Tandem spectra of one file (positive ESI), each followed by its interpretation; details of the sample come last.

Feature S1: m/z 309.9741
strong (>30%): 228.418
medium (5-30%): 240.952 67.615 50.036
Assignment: Reads as inorganic or metal-containing ion. This scan alone may not settle the call. Retention 16.8 min. Collision energy 50.

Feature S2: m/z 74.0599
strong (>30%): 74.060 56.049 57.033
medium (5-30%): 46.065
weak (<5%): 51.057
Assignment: Ion formula C3H8NO+; adduct and structure open. Possibly formed in the source. Retention 16.9 min. Collision energy 50.
Peaks: 46.065 C2H8N+ | 56.049 C3H6N+ | 57.033 C3H5O+ | 74.060 C3H8NO+ precursor

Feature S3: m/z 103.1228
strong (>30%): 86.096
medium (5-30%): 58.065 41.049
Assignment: C5H15N2+; most likely C5H14N2 as [M+H]+. No structure assigned. Class: Organonitrogen compounds. Retention 16.8 min. Collision energy 50.
Peaks: 58.065 C3H8N+ | 86.096 C5H12N+
Possible structures for C5H14N2 [M+H]+ (probability): Cadaverine, NCCCCCN, p=37% | Dimethylaminopropylamine, CN(C)CCCN, p=10% | N-Isopropylethylenediamine, CC(C)NCCN, p=6% | 2-methylbutane-1,1-diamine, CCC(C)C(N)N, p=4% | none of these, p=43%

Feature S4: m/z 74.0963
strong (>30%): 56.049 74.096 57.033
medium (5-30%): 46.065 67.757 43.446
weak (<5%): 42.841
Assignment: Ion formula probably C4H12N+. The spectrum may be mixed. Retention 16.9 min. Collision energy 50.

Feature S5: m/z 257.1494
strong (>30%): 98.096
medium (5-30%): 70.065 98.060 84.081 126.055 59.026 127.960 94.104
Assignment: C12H21N2O4+; most likely C12H20N2O4 as [M+H]+. No structure assigned. Class: Carboxylic acids and derivatives. The spectrum may be mixed. Retention 16.9 min. Collision energy 50.
Peaks: 70.065 C4H8N+ | 84.081 C5H10N+ | 98.060 C5H8NO+ | 98.096 C6H12N+ | 126.055 C6H8NO2+
Possible structures for C12H20N2O4 [M+H]+ (probability): CCC(C)C(NC(=O)CN1CCCC1=O)C(=O)O, p=10% | CC(C)CC(NC(=O)C1CCCN1C=O)C(=O)O (in silico), p=6% | CCC(C)C(NC(=O)C1CCCN1C=O)C(=O)O (in silico), p=5% | CC(C)CC(NC(=O)CN1CCCC1=O)C(=O)O, p=3% | none of these, p=76%

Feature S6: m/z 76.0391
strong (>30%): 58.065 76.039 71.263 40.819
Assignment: Ion formula probably C2H6NO2+. This scan alone may not settle the call. Much of the strong signal is not assigned to this ion. Retention 16.8 min. Collision energy 50.

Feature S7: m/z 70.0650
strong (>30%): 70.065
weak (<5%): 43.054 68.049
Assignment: Ion formula C4H8N+; adduct and structure open. Retention 16.9 min. Collision energy 50.
Peaks: 43.054 C3H7+ | 70.065 C4H8N+ precursor

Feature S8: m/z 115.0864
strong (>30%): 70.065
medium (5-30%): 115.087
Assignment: Ion formula C5H11N2O+; adduct and structure open. Class: Carboxylic acids and derivatives. This scan alone may not settle the call. Retention 16.9 min. Collision energy 50.
Peaks: 70.065 C4H8N+ | 115.087 C5H11N2O+ precursor
Possible structures (probability): Ornithine, NCCCC(N)C(=O)O as [M+H-H2O]+, p=30% | prolinamide, NC(=O)C1CCCN1 as [M+H]+, p=6% | 3-aminopiperidin-2-one, NC1CCCNC1=O as [M+H]+, p=3% | none of these, p=61%

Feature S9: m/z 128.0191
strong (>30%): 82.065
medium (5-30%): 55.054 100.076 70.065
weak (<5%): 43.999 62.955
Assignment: Not annotated. Retention 16.9 min. Collision energy 50.

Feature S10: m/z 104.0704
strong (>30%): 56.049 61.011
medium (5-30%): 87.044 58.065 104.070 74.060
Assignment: C4H10NO2+; most likely C4H9NO2 as [M+H]+. No structure assigned. Retention 16.9 min. Collision energy 50.
Peaks: 56.049 C3H6N+ | 58.065 C3H8N+ | 74.060 C3H8NO+ | 87.044 C4H7O2+ | 104.070 C4H10NO2+ precursor
Possible structures for C4H9NO2 [M+H]+ (probability): (3-aminooxetan-3-yl)methanol, NC1(CO)COC1, p=11% | none of these, p=89%

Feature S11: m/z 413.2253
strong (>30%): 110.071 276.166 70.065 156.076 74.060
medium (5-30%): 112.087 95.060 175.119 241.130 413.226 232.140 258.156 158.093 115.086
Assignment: [M+H]+ of C16H28N8O5; a weak lead is CC(O)C(N)C(=O)NC(CCCN=C(N)N)C(=O)NC(Cc1cnc[nH]1)C(=O)O or something close to it. Class: Polypeptides. Retention 16.9 min. Collision energy 50.
Peaks: 70.065 C4H8N+ | 74.060 C3H8NO+ | 95.060 C5H7N2+ | 110.071 C5H8N3+ | 112.087 C5H10N3+ | 115.086 C5H11N2O+ | 156.076 C6H10N3O2+ | 158.093 C6H12N3O2+ | 175.119 C6H15N4O2+ | 232.140 C8H18N5O3+ | 241.130 C10H17N4O3+ | 258.156 C10H20N5O3+ | 276.166 C10H22N5O4+ | 413.226 C16H29N8O5+ precursor
Possible structures for C16H28N8O5 [M+H]+ (probability): CC(O)C(N)C(=O)NC(CCCN=C(N)N)C(=O)NC(Cc1cnc[nH]1)C(=O)O, p=55% | none of these, p=45%

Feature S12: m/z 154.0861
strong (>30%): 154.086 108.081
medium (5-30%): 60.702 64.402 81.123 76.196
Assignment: Ion formula C8H12NO2+; adduct and structure open. This scan alone may not settle the call. Retention 16.9 min. Collision energy 50.

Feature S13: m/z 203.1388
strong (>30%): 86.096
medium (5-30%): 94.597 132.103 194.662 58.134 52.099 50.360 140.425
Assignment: C9H19N2O3+; most likely C9H18N2O3 as [M+H]+. No structure assigned. Much of the strong signal is not assigned to this ion. Retention 16.8 min. Collision energy 50.

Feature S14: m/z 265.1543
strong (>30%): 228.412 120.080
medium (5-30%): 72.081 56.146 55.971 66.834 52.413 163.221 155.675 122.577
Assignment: Ion formula probably C14H21N2O3+. Much of the strong signal is not assigned to this ion. Retention 17.0 min. Collision energy 50.

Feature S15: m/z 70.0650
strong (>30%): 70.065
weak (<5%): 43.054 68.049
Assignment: Ion formula C4H8N+; adduct and structure open. Retention 17.0 min. Collision energy 50.
Peaks: 43.054 C3H7+ | 70.065 C4H8N+ precursor

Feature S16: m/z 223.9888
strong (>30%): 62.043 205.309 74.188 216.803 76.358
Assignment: Reads as inorganic or metal-containing ion. This scan alone may not settle the call. Retention 16.9 min. Collision energy 50.

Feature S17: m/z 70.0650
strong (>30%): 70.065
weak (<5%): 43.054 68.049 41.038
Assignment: Ion formula C4H8N+; adduct and structure open. Retention 16.8 min. Collision energy 50.
Peaks: 41.038 C3H5+ | 43.054 C3H7+ | 70.065 C4H8N+ precursor

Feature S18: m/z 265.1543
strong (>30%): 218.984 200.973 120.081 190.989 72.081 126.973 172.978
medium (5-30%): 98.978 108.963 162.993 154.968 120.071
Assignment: C14H21N2O3+; most likely C14H20N2O3 as [M+H]+. No structure assigned. Much of the strong signal is not assigned to this ion. The spectrum may be mixed. Retention 16.8 min. Collision energy 50.

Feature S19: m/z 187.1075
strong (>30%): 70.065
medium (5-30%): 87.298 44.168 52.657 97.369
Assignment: C8H15N2O3+; most likely C8H14N2O3 as [M+H]+. No structure assigned. This scan alone may not settle the call. Retention 16.9 min. Collision energy 50.
Peaks: 70.065 C4H8N+
Possible structures for C8H14N2O3 [M+H]+ (probability): Alanyl-proline, CC(N)C(=O)N1CCCC1C(=O)O, p=21% | H-pro-ala-oh, CC(NC(=O)C1CCCN1)C(=O)O, p=3% | none of these, p=76%

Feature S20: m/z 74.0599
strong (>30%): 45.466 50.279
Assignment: Ion formula C3H8NO+; adduct and structure open. This scan alone may not settle the call. Much of the strong signal is not assigned to this ion. Retention 16.9 min. Collision energy 50.

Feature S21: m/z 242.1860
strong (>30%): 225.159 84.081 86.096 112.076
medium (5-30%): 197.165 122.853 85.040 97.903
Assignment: C12H24N3O2+; most likely C12H23N3O2 as [M+H]+. No structure assigned. The spectrum may be mixed. Retention 16.9 min. Collision energy 50.
Peaks: 84.081 C5H10N+ | 85.040 C3H5N2O+ | 86.096 C5H12N+ | 112.076 C6H10NO+ | 197.165 C11H21N2O+ | 225.159 C12H21N2O2+

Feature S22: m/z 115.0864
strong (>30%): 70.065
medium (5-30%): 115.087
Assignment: C5H11N2O+; most likely C5H10N2O as [M+H]+. No structure assigned. Class: Carboxylic acids and derivatives. Retention 16.8 min. Collision energy 50.
Peaks: 70.065 C4H8N+ | 115.087 C5H11N2O+ precursor
Possible structures for C5H10N2O [M+H]+ (probability): prolinamide, NC(=O)C1CCCN1, p=30% | 3-aminopiperidin-2-one, NC1CCCNC1=O, p=3% | none of these, p=67%

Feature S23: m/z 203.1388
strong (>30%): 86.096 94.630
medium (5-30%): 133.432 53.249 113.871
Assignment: Ion formula C9H19N2O3+; adduct and structure open. This scan alone may not settle the call. Much of the strong signal is not assigned to this ion. Retention 16.9 min. Collision energy 50.

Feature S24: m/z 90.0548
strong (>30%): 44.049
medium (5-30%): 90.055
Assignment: [M+H]+ of C3H7NO2; best candidate, uncertain: Alanine, CC(N)C(=O)O. Class: Carboxylic acids and derivatives. Retention 16.8 min. Collision energy 50.
Peaks: 44.049 C2H6N+ | 90.055 C3H8NO2+ precursor
Possible structures for C3H7NO2 [M+H]+ (probability): Alanine, CC(N)C(=O)O, p=51% | Sarcosine, CNCC(=O)O, p=13% | none of these, p=36%

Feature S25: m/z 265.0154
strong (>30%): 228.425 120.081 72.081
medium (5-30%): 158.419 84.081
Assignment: Reads as inorganic or metal-containing ion. This scan alone may not settle the call. The spectrum may be mixed. Retention 16.9 min. Collision energy 50.

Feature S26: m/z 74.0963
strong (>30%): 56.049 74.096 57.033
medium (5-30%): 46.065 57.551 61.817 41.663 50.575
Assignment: C4H12N+; most likely C4H11N as [M+H]+. No structure assigned. The spectrum may be mixed. Retention 16.8 min. Collision energy 50.

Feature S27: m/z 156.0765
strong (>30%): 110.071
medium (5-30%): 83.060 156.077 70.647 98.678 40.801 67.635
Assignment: Ion formula C6H10N3O2+; adduct and structure open. Class: Carboxylic acids and derivatives. Possibly formed in the source. Retention 16.8 min. Collision energy 50.
Peaks: 83.060 C4H7N2+ | 110.071 C5H8N3+ | 156.077 C6H10N3O2+ precursor

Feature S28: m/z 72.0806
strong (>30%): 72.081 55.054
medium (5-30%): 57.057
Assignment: Ion formula C4H10N+; adduct and structure open. Possibly formed in the source. Retention 16.9 min. Collision energy 50.
Peaks: 55.054 C4H7+ | 72.081 C4H10N+ precursor

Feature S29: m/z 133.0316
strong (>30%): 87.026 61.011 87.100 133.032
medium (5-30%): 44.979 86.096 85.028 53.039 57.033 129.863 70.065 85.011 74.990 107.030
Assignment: Mass differences fit CH2O2 to 87.026. Small ions: 85.028 C4H5O2+, 57.033 C3H5O+, 53.039 C4H5+. The spectrum may be mixed. Retention 16.8 min. Collision energy 50.

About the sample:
Instrument: Thermo Orbitrap Exploris 240
Run type: pooled QC
Sample metadata: material: Bacterial cells
Project: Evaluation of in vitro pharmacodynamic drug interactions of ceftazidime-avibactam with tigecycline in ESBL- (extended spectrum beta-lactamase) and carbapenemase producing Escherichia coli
